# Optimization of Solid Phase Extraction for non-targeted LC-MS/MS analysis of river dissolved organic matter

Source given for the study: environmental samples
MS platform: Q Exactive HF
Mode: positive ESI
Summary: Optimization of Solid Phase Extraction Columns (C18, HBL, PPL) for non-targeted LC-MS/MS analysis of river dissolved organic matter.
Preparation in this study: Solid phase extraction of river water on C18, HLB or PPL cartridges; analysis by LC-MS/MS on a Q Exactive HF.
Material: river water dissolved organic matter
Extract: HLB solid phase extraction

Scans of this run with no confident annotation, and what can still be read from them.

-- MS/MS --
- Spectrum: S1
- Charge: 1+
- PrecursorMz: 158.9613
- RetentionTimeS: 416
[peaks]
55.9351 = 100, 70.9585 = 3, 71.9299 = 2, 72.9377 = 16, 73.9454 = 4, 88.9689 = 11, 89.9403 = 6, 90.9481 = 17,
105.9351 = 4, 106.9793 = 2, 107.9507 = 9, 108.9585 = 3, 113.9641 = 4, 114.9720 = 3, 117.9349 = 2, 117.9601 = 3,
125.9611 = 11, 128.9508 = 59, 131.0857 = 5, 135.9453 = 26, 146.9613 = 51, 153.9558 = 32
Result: Reads as inorganic or metal-containing ion.

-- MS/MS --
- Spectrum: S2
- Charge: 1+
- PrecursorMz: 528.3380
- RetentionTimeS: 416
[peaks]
55.0546 = 4 <C4H7+>, 59.0498 = 28 <C3H7O+>, 69.0704 = 5 <C5H9+>, 74.0968 = 16, 87.0445 = 100 <C4H7O2+>, 89.0597 = 6 <C4H9O2+>, 97.1016 = 10 <C7H13+>, 103.0390 = 10 <C4H7O3+>,
103.0760 = 5 <C5H11O2+>, 111.1168 = 5 <C8H15+>, 127.0753 = 5 <C7H11O2+>, 139.1113 = 6 <C9H15O+>, 145.0863 = 7 <C7H13O3+>, 157.1218 = 4 <C9H17O2+>, 254.7827 = 4, 323.0634 = 4,
386.2008 = 4
Result: Ion C24H50NO11+, likely [M+NH4]+ of C24H46O11; structure open.
Possible structures for C24H46O11 [M+NH4]+ (probability): CC(C)(C)OC(=O)COCCOCCOCCOCCOCCOCCOCC(=O)OC(C)(C)C 0.26 | other 0.74

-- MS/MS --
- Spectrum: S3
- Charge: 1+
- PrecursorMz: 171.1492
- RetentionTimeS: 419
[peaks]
55.0550 = 13 <C4H7+>, 72.0450 = 100 <C3H6NO+ loss of C6H13N>, 83.0860 = 27 <C6H11+ loss of C3H8N2O>, 89.0715 = 100 <C3H9N2O+ loss of C6H10>, 125.9612 = 3, 128.0619 = 3, 129.0699 = 5, 142.0775 = 4,
143.0856 = 14, 148.9770 = 6, 156.0937 = 11, 171.1492 = 88 <C9H19N2O+ precursor>
Result: Tentatively 3-Cyclohexyl-1,1-dimethylurea, CN(C)C(=O)NC1CCCCC1 (C9H18N2O, [M+H]+).
Possible structures for C9H18N2O [M+H]+ (probability): 3-Cyclohexyl-1,1-dimethylurea, CN(C)C(=O)NC1CCCCC1 0.54 | other 0.46

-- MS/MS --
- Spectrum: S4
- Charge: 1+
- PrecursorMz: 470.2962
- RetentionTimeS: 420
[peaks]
57.0341 = 4 <C3H5O+>, 57.0706 = 3, 59.0498 = 100 <C3H7O+>, 69.0705 = 9 <C5H9+>, 74.0970 = 24, 85.0655 = 5 <C5H9O+>, 86.8877 = 3, 87.0807 = 4,
89.0598 = 7 <C4H9O2+>, 103.0758 = 19 <C5H11O2+>, 115.0750 = 4, 117.0916 = 5 <C6H13O2+>, 131.0704 = 70 <C6H11O3+>, 133.0866 = 3, 219.1729 = 13, 223.9937 = 4,
276.0776 = 3
Result: Ion formula probably C21H44NO10+.

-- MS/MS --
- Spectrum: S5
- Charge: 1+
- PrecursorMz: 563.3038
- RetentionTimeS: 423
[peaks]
70.0796 = 2, 74.0968 = 3, 109.1012 = 2 <C8H13+>, 234.1672 = 2, 331.1707 = 3, 429.2429 = 3, 447.2973 = 12, 505.2983 = 42 <C23H46NaO10+ loss of C2H2O2>,
547.7833 = 2, 563.3018 = 100 <C25H48NaO12+ precursor>
Result: Ion C25H48NaO12+, likely [M+Na]+ of C25H48O12; structure open. Another ion of the same compound would help confirm this.

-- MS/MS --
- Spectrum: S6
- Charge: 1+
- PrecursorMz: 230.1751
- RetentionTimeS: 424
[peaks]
57.0705 = 70 <C4H9+>, 62.0607 = 46 <C2H8NO+>, 71.0862 = 35 <C5H11+>, 85.1015 = 11 <C6H13+>, 86.0609 = 17 <C4H8NO+>, 100.0396 = 19 <C4H6NO2+>, 116.9713 = 8, 130.1228 = 100 <C7H16NO+>,
145.1012 = 20 <C11H13+ loss of CH11NO3>, 156.1018 = 11 <C8H14NO2+ loss of C4H10O>, 212.1648 = 57 <C12H22NO2+ loss of H2O>, 212.2375 = 32
Result: Tentatively Icaridin, CCC(C)OC(=O)N1CCCCC1CCO (C12H23NO3, [M+H]+). Class: Piperidines.
Possible structures for C12H23NO3 [M+H]+ (probability): Icaridin, CCC(C)OC(=O)N1CCCCC1CCO 0.70 | other 0.30

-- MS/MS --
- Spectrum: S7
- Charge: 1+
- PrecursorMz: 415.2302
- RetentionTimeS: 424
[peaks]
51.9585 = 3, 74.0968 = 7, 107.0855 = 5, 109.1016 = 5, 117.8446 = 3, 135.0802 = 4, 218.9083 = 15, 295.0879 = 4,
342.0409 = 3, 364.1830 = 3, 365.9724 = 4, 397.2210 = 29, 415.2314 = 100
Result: Losses from the precursor: H2O to 397.2210. By mass alone: 135.0802 C9H11O+, 109.1016 C8H13+, 107.0855 C8H11+, 74.0968 C4H12N+.

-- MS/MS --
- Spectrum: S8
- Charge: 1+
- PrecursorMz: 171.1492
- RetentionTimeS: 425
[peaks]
55.0549 = 12 <C4H7+>, 57.0707 = 2, 72.0450 = 94 <C3H6NO+ loss of C6H13N>, 83.0861 = 28 <C6H11+ loss of C3H8N2O>, 89.0714 = 100 <C3H9N2O+ loss of C6H10>, 92.0500 = 2, 128.0622 = 3, 129.0697 = 3,
143.0851 = 8, 148.9765 = 8, 156.0936 = 8, 171.1492 = 83 <C9H19N2O+ precursor>
Result: Ion C9H19N2O+, likely [M+H]+ of C9H18N2O; structure open.
Possible structures for C9H18N2O [M+H]+ (probability): 3-Cyclohexyl-1,1-dimethylurea, CN(C)C(=O)NC1CCCCC1 0.24 | other 0.76
